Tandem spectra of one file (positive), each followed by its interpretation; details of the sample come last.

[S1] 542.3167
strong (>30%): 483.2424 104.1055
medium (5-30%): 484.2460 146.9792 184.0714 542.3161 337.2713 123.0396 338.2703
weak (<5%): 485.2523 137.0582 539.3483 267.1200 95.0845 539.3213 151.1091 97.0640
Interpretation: Likely formula C26H50NO7P ([M+Na]+, ion C26H50NNaO7P+). Class: Glycerophospholipids. It comes off at 6.4 min.
Assigned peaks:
- 104.1055: C5H14NO+
- 123.0396: C5H8NaO2+
- 483.2424: C23H41NaO7P+ (loss of C3H9N)
- 542.3161: C26H50NNaO7P+ precursor

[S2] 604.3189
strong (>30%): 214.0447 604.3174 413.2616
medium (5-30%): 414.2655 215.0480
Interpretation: Ion formula probably C34H47NNaO7+. It comes off at 6.2 min.
Assigned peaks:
- 214.0447: C10H9NNaO3+
- 604.3174: C34H47NNaO7+ precursor
Ranked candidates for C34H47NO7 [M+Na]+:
- CC(CCC(=O)O)C1CCC2C3C(O)CC4CC(OC(=O)CC5C(=O)Nc6ccccc65)CCC4(C)C3CC(O)C12C (in silico): 0.23
- none of these: 0.77

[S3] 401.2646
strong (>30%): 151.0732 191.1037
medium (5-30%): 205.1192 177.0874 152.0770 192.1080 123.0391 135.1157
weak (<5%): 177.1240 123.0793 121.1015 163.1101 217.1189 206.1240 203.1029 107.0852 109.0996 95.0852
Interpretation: Tentatively 11'-carboxy-gamma-tocotrienol, CC(=CCCC1(C)CCc2cc(O)c(C)c(C)c2O1)CCC=C(C)CCC(=O)O (C25H36O4, [M+H]+). Class: Prenol lipids. It comes off at 7.1 min.
Assigned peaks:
- 121.1015: C9H13+
- 123.0793: C8H11O+
- 135.1157: C10H15+
- 151.0732: C9H11O2+
- 163.1101: C11H15O+
- 191.1037: C12H15O2+
- 205.1192: C13H17O2+ (loss of C12H20O2)
- 217.1189: C14H17O2+ (loss of C11H20O2)
Ranked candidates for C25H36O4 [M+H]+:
- 11'-carboxy-gamma-tocotrienol, CC(=CCCC1(C)CCc2cc(O)c(C)c(C)c2O1)CCC=C(C)CCC(=O)O: 0.56
- none of these: 0.44

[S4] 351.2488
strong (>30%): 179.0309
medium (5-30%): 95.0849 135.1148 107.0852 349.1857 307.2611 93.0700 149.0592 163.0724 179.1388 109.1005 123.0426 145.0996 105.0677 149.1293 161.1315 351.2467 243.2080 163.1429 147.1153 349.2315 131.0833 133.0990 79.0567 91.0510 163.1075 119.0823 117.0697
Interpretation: Ion formula probably C21H35O4+. A better scan would help confirm this. Much of the strong signal is not assigned to this ion. It comes off at 6.3 min.

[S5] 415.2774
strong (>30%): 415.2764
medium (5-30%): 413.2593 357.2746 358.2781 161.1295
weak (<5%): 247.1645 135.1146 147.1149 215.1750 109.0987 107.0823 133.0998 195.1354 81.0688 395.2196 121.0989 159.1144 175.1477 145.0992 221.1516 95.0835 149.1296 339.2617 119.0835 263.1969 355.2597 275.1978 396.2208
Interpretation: Ion formula probably C24H40NaO4+. A better scan would help confirm this. It comes off at 6.1 min.
Assigned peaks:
- 81.0688: C6H9+
- 133.0998: C10H13+
- 175.1477: C13H19+
- 247.1645: C14H24NaO2+ (loss of C10H16O2)
- 339.2617: C22H36NaO+ (loss of C2H4O3)
- 355.2597: C22H36NaO2+ (loss of C2H4O2)
- 415.2764: C24H40NaO4+ precursor
Ranked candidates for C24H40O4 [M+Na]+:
- ChenoDeoxyCholic acid, CC(CCC(=O)O)C1CCC2C3C(O)CC4CC(O)CCC4(C)C3CCC12C: 0.23
- Deoxycholic acid, CC(CCC(=O)O)C1CCC2C3CCC4CC(O)CCC4(C)C3CC(O)C12C: 0.05
- COC(=O)CC(C)C1CCC2C3C(O)CC4CC(O)CCC4(C)C3CCC12C: 0.03
- Hyodeoxycholic acid, CC(CCC(=O)O)C1CCC2C3CC(O)C4CC(O)CCC4(C)C3CCC12C: 0.03
- none of these: 0.66

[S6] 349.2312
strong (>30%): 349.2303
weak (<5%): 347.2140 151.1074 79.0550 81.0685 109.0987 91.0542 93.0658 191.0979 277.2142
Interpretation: Likely formula C19H34O4 ([M+Na]+, ion C19H34NaO4+). This ion alone may not settle the call. It comes off at 6.5 min.
Assigned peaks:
- 79.0550: C6H7+
- 91.0542: C7H7+
- 151.1074: C8H16NaO+ (loss of C11H18O3)
- 349.2303: C19H34NaO4+ precursor

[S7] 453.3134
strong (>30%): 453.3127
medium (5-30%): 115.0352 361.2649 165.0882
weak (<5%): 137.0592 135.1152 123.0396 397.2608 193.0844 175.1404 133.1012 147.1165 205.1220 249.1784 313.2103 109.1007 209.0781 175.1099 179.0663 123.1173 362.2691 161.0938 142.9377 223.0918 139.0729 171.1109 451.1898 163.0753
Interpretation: Ion formula probably C24H46NaO6+. A better scan would help confirm this. It comes off at 6.8 min.
Assigned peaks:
- 109.1007: C8H13+
- 115.0352: C3H8NaO3+
- 123.0396: C5H8NaO2+
- 123.1173: C9H15+
- 133.1012: C10H13+
- 137.0592: C8H9O2+
- 147.1165: C11H15+
- 163.0753: C10H11O2+
- 179.0663: C8H12NaO3+
- 205.1220: C13H17O2+
- 223.0918: C10H16NaO4+
- 249.1784: C14H26NaO2+
- 453.3127: C24H46NaO6+ precursor
Ranked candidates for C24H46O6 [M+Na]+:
- Sorbitan stearate, CCCCCCCCCCCCCCCCCC(=O)OCC(O)C1OCC(O)C1O: 0.18
- none of these: 0.82

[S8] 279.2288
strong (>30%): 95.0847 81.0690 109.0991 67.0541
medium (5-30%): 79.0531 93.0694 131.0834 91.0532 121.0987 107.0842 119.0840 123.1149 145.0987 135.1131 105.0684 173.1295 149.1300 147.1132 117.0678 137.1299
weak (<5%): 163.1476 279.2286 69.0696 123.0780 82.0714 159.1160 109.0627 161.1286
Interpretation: Ion formula probably C18H31O2+. A better scan would help confirm this. It comes off at 6.6 min.
Assigned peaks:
- 67.0541: C5H7+
- 69.0696: C5H9+
- 79.0531: C6H7+
- 81.0690: C6H9+ (loss of C12H22O2)
- 91.0532: C7H7+ (loss of C11H24O2)
- 93.0694: C7H9+ (loss of C11H22O2)
- 95.0847: C7H11+ (loss of C11H20O2)
- 105.0684: C8H9+ (loss of C10H22O2)
- 107.0842: C8H11+ (loss of C10H20O2)
- 109.0991: C8H13+ (loss of C10H18O2)
- 117.0678: C9H9+ (loss of C9H22O2)
- 119.0840: C9H11+ (loss of C9H20O2)
- 121.0987: C9H13+ (loss of C9H18O2)
- 123.1149: C9H15+ (loss of C9H16O2)
- 131.0834: C10H11+ (loss of C8H20O2)
- 137.1299: C10H17+ (loss of C8H14O2)
- 145.0987: C11H13+ (loss of C7H18O2)
- 149.1300: C11H17+ (loss of C7H14O2)
- 163.1476: C12H19+ (loss of C6H12O2)
- 279.2286: C18H31O2+ precursor

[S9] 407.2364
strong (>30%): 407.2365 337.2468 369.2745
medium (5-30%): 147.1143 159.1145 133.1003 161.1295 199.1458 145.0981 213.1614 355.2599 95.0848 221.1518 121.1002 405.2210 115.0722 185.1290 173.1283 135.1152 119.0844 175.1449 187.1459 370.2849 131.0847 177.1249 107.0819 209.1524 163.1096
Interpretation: No confident formula. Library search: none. It comes off at 6.0 min.

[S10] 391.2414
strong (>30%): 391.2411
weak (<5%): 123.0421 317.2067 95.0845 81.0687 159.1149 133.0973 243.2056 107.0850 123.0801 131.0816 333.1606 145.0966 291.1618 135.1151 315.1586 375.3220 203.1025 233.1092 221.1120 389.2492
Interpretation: Ion formula probably C21H36NaO5+. A better scan would help confirm this. It comes off at 6.3 min.
Assigned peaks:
- 95.0845: C7H11+
- 107.0850: C8H11+
- 123.0801: C8H11O+
- 203.1025: C11H16NaO2+ (loss of C10H20O3)
- 221.1120: C11H18NaO3+ (loss of C10H18O2)
- 391.2411: C21H36NaO5+ precursor

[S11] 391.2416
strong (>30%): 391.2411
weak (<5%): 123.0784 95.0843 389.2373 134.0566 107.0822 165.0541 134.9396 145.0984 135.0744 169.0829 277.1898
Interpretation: Ion formula probably C21H36NaO5+. A better scan would help confirm this. It comes off at 6.3 min.
Assigned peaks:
- 95.0843: C7H11+
- 165.0541: C9H9O3+
- 169.0829: C7H14NaO3+
Ranked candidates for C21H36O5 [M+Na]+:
- Beta-Cortol, CC12CCC(O)CC1CCC1C2C(O)CC2(C)C1CCC2(O)C(O)CO: 0.10
- COC(=O)C=C(C)CCC1(O)C(C)CCC2C(C)(C)C(O)C(O)CC21C: 0.03
- none of these: 0.87

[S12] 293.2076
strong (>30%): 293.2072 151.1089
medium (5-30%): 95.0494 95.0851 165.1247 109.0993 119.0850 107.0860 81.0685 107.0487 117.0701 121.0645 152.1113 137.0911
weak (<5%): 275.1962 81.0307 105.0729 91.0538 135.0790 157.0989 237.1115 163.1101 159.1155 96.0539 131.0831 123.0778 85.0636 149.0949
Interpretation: Composition C18H29O3+; not identified further. It comes off at 6.3 min.

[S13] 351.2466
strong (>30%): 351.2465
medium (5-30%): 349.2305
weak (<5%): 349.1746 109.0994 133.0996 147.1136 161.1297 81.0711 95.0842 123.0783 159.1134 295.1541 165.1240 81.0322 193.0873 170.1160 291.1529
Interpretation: Ion formula probably C19H36NaO4+. A better scan would help confirm this. It comes off at 6.5 min.

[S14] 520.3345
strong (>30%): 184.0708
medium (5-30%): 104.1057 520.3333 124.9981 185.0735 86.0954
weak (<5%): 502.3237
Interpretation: A weak lead: LPC 18:2, C26H50NO7P, [M+H]+. It comes off at 6.4 min.
Assigned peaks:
- 86.0954: C5H12N+
- 104.1057: C5H14NO+
- 124.9981: C2H6O4P+
- 184.0708: C5H15NO4P+
- 502.3237: C26H49NO6P+ (loss of H2O)
- 520.3333: C26H51NO7P+ precursor

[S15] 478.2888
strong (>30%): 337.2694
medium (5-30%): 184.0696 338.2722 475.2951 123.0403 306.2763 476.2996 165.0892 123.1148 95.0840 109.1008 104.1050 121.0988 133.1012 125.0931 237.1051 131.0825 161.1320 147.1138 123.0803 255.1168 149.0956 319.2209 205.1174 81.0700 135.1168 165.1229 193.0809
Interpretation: Ion formula probably C23H45NO7P+. It comes off at 6.4 min.
Assigned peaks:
- 81.0700: C6H9+
- 95.0840: C7H11+
- 104.1050: C5H14NO+
- 109.1008: C8H13+
- 121.0988: C9H13+
- 123.0803: C8H11O+
- 123.1148: C9H15+
- 133.1012: C10H13+
- 135.1168: C10H15+
- 149.0956: C10H13O+
- 161.1320: C12H17+
- 165.0892: C10H13O2+
- 306.2763: C20H36NO+ (loss of C3H9O6P)
- 337.2694: C21H37O3+ (loss of C2H8NO4P)

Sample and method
Organism or sample type: Mus musculus
MS platform: maXis
Preparation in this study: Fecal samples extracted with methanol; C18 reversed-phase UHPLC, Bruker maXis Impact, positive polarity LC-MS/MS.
Study design: Fecal metabolomics of mice to study how APE1 protects the digestive tract from DNA damage initiated by bacterial infection. Mouse groups (wild type, heterozygous, and other genotypes) were sampled at several weeks.
Extract: methanol
Method: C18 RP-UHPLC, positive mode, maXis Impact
Material: feces
Dataset: SEED Mouse Fecal
Repository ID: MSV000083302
